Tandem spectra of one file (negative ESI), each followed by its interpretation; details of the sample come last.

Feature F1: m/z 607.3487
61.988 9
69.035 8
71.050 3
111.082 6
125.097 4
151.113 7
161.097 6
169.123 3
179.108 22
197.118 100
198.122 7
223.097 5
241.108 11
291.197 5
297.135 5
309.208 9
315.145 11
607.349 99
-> Formula candidates: C33H51O10- (90% of fragment height). If right, neutral C33H52O10, [M-H]-. Under C33H51O10-: main product ions: 315.145 C15H23O7-, 309.208 C18H29O4-, 297.135 C15H21O6-, 291.197 C18H27O3-, 241.108 C12H17O5-, 223.097 C12H15O4-, 197.118 C11H17O3-, 179.108 C11H15O2-, 161.097 C11H13O-, 151.113 C10H15O-, 111.082 C7H11O-, 69.035 C4H5O-. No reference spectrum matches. Energy setting: 27.5.

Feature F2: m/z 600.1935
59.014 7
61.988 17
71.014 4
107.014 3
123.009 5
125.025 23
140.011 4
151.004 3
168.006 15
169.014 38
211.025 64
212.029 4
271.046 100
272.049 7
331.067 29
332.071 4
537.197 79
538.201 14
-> Tentative composition C26H34NO15-. Confidence 0.64. Energy setting: 27.5.
Peak assignments: 59.014: C2H3O2-; 71.014: C3H3O2-; 125.025: C6H5O3-; 168.006: C7H4O5-•; 169.014: C7H5O5-; 211.025: C9H7O6-; 271.046: C11H11O8-; 331.067: C13H15O10-

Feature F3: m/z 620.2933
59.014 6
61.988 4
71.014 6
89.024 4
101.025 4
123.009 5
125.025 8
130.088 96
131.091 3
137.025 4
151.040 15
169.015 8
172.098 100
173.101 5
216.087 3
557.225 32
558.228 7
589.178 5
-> Low-mass fragments fit 172.098 C8H14NO3-, 130.088 C6H12NO2-, 125.025 C6H5O3-, 71.014 C3H3O2-, 59.014 C2H3O2-. Formula candidates: C28H46NO14- (86% of fragment height). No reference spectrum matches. Energy setting: 27.5.

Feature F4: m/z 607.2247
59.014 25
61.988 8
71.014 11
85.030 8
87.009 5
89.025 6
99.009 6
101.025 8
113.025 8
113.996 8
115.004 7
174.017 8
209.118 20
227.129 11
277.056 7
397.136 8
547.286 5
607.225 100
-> Formula candidates: C26H39O16- (88% of fragment height); C27H35N4O12- (93% of fragment height); C27H43O11S2- (91% of fragment height). Under C26H39O16-: fragment formulas: 397.136 C15H25O12-, 277.056 C10H13O9-, 227.129 C12H19O4-, 209.118 C12H17O3-, 115.004 C4H3O4-, 113.025 C5H5O3-, 101.025 C4H5O3-, 99.009 C4H3O3-, 89.025 C3H5O3-, 87.009 C3H3O3-, 85.030 C4H5O2-, 71.014 C3H3O2-, 59.014 C2H3O2-. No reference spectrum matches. Energy setting: 27.5.

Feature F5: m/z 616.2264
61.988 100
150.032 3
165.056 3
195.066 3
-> Formula candidates: C26H39N3O12P- (100% of fragment height). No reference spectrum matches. Energy setting: 27.5.

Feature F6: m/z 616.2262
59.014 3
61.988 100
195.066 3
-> Formula candidates: C26H39N3O12P- (100% of fragment height). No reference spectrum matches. Energy setting: 27.5.

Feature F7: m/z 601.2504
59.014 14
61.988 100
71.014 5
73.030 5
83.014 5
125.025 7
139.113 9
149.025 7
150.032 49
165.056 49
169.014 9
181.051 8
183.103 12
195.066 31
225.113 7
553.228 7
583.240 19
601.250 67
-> Mass differences fit H2O to 583.240. Formula candidates: C29H37N4O10- (96% of fragment height). Under C29H37N4O10-: fragments: 583.240 C29H35N4O9-, 225.113 C12H17O4-, 195.066 C10H11O4-, 183.103 C10H15O3-, 181.051 C9H9O4-, 169.014 C7H5O5-, 165.056 C9H9O3-, 149.025 C8H5O3-, 139.113 C9H15O-, 125.025 C6H5O3-, 83.014 C4H3O2-, 73.030 C3H5O2-, 71.014 C3H3O2-, 59.014 C2H3O2-. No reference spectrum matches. Energy setting: 27.5.

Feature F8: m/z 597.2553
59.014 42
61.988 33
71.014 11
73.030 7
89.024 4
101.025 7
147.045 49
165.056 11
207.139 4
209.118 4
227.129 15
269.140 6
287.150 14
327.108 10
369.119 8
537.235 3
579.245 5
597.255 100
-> Tentative composition C29H41O13-. Confidence 0.82. Energy setting: 27.5.
Peak assignments: 59.014: C2H3O2-; 71.014: C3H3O2-; 73.030: C3H5O2-; 89.024: C3H5O3-; 101.025: C4H5O3-; 147.045: C9H7O2-; 165.056: C9H9O3-; 207.139: C13H19O2-; 209.118: C12H17O3-; 227.129: C12H19O4-; 269.140: C14H21O5-; 287.150: C14H23O6-; 327.108: C15H19O8-; 369.119: C17H21O9-; 537.235: C27H37O11- (C2H4O2 lost); 579.245: C29H39O12- (H2O lost); 597.255: C29H41O13- precursor

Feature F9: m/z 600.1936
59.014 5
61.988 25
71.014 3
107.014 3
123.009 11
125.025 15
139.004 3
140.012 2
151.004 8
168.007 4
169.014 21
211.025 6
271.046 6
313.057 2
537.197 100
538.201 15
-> Tentative composition C26H34NO15-. Energy setting: 27.5.

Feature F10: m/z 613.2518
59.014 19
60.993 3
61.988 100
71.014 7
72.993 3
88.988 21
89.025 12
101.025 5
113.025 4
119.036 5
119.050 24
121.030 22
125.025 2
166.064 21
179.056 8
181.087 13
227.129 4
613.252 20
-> Low-mass fragments fit 89.025 C3H5O3-, 71.014 C3H3O2-, 59.014 C2H3O2-. Formula candidates: C30H37N4O10- (100% of fragment height). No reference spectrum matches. Energy setting: 27.5.

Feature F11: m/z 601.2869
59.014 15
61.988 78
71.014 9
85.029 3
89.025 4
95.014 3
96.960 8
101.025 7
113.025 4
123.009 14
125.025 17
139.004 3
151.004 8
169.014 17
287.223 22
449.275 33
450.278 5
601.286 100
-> Ion formula C29H45O13-; adduct and structure open. Confidence 0.97. Energy setting: 27.5.
Peak assignments: 59.014: C2H3O2-; 71.014: C3H3O2-; 85.029: C4H5O2-; 89.025: C3H5O3-; 95.014: C5H3O2-; 101.025: C4H5O3-; 113.025: C5H5O3-; 125.025: C6H5O3-; 169.014: C7H5O5-; 287.223: C16H31O4-; 449.275: C22H41O9-; 601.286: C29H45O13- precursor

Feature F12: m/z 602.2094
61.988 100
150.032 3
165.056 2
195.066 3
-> Formula candidates: C26H36NO15- (100% of fragment height). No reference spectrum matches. Energy setting: 27.5.

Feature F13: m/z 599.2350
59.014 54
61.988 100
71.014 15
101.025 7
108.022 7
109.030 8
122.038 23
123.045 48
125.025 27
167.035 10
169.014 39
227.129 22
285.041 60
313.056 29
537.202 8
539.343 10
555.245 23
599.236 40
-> Mass differences fit CO2 to 555.245. Low-mass fragments fit 125.025 C6H5O3-, 123.045 C7H7O2-, 109.030 C6H5O2-, 101.025 C4H5O3-, 71.014 C3H3O2-, 59.014 C2H3O2-. Formula candidates: C29H35N4O10- (97% of fragment height). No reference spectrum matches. Energy setting: 27.5.

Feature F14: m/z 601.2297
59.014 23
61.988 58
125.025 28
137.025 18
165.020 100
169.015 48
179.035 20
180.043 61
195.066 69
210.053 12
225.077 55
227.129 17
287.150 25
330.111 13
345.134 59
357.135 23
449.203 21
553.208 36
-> Low-mass fragments fit 125.025 C6H5O3-, 59.014 C2H3O2-. Formula candidates: C31H37O12- (93% of fragment height). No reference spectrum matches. Energy setting: 27.5.

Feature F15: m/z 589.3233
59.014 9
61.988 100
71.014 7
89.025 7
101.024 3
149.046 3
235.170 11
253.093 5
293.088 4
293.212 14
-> Formula candidates: C30H45N4O8- (93% of fragment height). Under C30H45N4O8-: fragment formulas: 293.212 C18H29O3-, 253.093 C9H17O8-, 235.170 C15H23O2-, 89.025 C3H5O3-, 71.014 C3H3O2-, 59.014 C2H3O2-. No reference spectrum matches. Energy setting: 27.5.

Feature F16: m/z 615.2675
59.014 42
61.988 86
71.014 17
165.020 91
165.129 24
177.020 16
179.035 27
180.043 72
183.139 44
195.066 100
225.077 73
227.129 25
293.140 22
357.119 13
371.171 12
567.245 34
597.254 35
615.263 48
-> Low-mass fragments fit 165.129 C11H17O-, 71.014 C3H3O2-, 59.014 C2H3O2-. Formula candidates: C36H37F2N2O5- (95% of fragment height); C33H38F3N2O6- (95% of fragment height). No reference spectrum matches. Energy setting: 27.5.

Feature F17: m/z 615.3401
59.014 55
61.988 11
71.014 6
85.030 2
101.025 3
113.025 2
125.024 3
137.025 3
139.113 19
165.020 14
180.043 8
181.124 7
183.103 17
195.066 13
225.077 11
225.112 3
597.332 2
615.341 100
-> Low-mass fragments fit 139.113 C9H15O-, 101.025 C4H5O3-, 71.014 C3H3O2-, 59.014 C2H3O2-. Formula candidates: C32H47N4O8- (100% of fragment height); C30H52N2O9P- (97% of fragment height). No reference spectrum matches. Energy setting: 27.5.

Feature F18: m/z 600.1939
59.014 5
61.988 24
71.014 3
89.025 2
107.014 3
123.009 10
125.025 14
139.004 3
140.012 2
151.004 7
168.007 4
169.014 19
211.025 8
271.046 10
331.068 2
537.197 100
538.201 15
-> Tentative composition C26H34NO15-. Energy setting: 27.5.

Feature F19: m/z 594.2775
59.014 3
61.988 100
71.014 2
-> Formula candidates: C26H44NO14- (92% of fragment height). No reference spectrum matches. Energy setting: 27.5.

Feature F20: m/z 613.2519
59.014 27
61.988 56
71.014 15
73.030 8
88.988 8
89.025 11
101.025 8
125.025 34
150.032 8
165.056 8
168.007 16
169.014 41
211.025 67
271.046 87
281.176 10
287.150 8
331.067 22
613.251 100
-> Low-mass fragments fit 125.025 C6H5O3-, 101.025 C4H5O3-, 89.025 C3H5O3-, 73.030 C3H5O2-, 71.014 C3H3O2-, 59.014 C2H3O2-. Formula: undetermined. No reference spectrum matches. Energy setting: 27.5.

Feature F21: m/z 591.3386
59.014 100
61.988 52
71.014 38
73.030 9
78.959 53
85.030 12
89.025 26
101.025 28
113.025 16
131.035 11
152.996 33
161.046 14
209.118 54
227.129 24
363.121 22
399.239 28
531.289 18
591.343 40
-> Low-mass fragments fit 161.046 C6H9O5-, 131.035 C5H7O4-, 113.025 C5H5O3-, 101.025 C4H5O3-, 89.025 C3H5O3-, 85.030 C4H5O2-, 73.030 C3H5O2-, 71.014 C3H3O2-, 59.014 C2H3O2-. Formula: undetermined. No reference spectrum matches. Energy setting: 27.5.

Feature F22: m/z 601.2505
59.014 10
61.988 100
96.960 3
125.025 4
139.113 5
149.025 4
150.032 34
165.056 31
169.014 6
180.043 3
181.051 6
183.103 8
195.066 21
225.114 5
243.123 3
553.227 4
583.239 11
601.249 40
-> Low-mass fragments fit 139.113 C9H15O-, 59.014 C2H3O2-. Formula: undetermined. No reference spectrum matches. Energy setting: 27.5.

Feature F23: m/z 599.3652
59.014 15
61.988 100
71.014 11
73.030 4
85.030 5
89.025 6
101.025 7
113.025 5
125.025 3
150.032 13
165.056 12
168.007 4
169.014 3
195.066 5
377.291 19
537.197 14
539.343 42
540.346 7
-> Low-mass fragments fit 101.025 C4H5O3-, 89.025 C3H5O3-, 71.014 C3H3O2-, 59.014 C2H3O2-. Formula: undetermined. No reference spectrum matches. Energy setting: 27.5.

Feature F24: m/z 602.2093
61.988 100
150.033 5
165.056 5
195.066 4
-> Formula candidates: C26H36NO15- (94% of fragment height). Under C26H36NO15-: fragment formulas: 195.066 C10H11O4-, 165.056 C9H9O3-. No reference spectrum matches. Energy setting: 27.5.

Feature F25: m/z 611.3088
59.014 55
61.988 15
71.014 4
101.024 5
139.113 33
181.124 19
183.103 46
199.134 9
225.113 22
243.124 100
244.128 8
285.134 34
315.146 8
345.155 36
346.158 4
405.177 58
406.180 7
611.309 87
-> Low-mass fragments fit 139.113 C9H15O-, 101.024 C4H5O3-, 59.014 C2H3O2-. Formula: undetermined. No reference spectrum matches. Energy setting: 27.5.

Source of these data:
Study organism: Quercus aliena var. acutiserrata
MS platform: Q Exactive
Project: Reference metabolome of Quercus aliena var. acutiserrata, several tissues, redundant spectra removed
